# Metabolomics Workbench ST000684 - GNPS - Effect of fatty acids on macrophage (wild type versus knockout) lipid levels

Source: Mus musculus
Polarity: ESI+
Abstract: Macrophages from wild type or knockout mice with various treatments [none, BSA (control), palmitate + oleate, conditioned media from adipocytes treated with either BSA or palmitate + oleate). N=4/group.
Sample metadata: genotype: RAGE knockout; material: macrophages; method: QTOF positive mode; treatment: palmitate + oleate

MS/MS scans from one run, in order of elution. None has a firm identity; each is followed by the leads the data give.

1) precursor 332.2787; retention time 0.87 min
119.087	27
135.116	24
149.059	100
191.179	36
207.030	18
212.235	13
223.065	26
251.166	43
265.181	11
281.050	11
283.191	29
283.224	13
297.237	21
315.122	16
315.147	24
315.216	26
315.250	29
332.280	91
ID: Ion formula probably C18H38NO4+. The call may need more than this one scan.

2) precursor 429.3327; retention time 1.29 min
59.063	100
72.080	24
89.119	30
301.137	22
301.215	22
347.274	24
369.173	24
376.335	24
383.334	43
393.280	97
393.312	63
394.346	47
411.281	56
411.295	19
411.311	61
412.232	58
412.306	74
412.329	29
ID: Losses from the precursor: NH3 to 412.306, 2 H2O to 393.312. By mass alone: 72.080 C4H10N+. No confident formula. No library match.

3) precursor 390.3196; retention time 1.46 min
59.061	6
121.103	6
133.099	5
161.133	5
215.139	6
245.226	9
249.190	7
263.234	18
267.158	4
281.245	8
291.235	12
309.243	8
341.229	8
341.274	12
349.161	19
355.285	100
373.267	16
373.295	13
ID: By mass alone: 161.133 C12H17+, 59.061 C2H7N2+. Formula candidates: C21H44NO5+ (score 0.26, explains 33%). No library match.
